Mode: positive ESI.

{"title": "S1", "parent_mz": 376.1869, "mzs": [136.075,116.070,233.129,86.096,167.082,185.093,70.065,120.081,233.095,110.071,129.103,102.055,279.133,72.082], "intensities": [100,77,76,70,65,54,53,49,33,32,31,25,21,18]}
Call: [M+H]+ of C19H25N3O5; a weak lead is Pro-Tyr-Pro, O=C(NC(Cc1ccc(O)cc1)C(=O)N1CCCC1C(=O)O)C1CCCN1 or something close to it. This scan alone may not settle the call. Confidence 0.51. Retention time: 1.3 min.
Possible structures for C19H25N3O5 [M+H]+ (probability): Pro-Tyr-Pro, O=C(NC(Cc1ccc(O)cc1)C(=O)N1CCCC1C(=O)O)C1CCCN1: 23%; Tyr-Pro-Pro, NC(Cc1ccc(O)cc1)C(=O)N1CCCC1C(=O)N1CCCC1C(=O)O: 3%; something else: 74%
Peaks: 279.133: C14H19N2O4+ (C5H7NO lost); 233.129: C13H17N2O2+; 233.095: C17H13O+; 167.082: C8H11N2O2+; 136.075: C8H10NO+; 129.103: C6H13N2O+; 120.081: C8H10N+; 116.070: C5H10NO2+; 110.071: C5H8N3+; 102.055: C4H8NO2+; 86.096: C5H12N+; 72.082: C4H10N+; 70.065: C4H8N+

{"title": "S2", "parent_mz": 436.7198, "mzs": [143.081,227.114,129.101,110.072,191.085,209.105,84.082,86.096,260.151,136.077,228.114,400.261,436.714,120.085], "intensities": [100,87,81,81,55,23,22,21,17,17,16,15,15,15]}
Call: Fragments with one fitting formula: 86.096 C5H12N+. Commonly read as 86.096 (leucine or isoleucine immonium), though other structures fit. Formula: undetermined. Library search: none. Retention time: 1.4 min.

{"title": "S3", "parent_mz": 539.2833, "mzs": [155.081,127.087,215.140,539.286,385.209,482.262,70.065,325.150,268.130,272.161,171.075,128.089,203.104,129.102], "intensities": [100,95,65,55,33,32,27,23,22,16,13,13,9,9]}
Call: Fragments with one fitting formula: 155.081 C7H11N2O2+, 129.102 C6H13N2O+, 127.087 C6H11N2O+, 70.065 C4H8N+. Commonly read as 70.065 (proline immonium), though other structures fit. Tentative formulas, best first: C24H39N6O8+, score 0.24. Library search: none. Retention time: 1.4 min.

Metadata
Source: Bacteroides thetaiotaomicron
Acquired on: impact HD
Preparation in this study: Anaerobic culture in diluted BHI, 48 h; extraction with 50% methanol-water; UltiMate 3000 UPLC, Kinetex C18 column (50x2.1 mm, 1.7 um), Bruker Maxis Impact Q-TOF, ESI positive mode.
Treatment: reference chemical compound mix
Material: bacterial culture
Setting: anaerobic
Medium: diluted BHI
Time: 48 h
Strain: VPI-5482
Extract: methanol-water (1:1)
Study: Human Gut Bacteria Pilot Biotransformation 48h
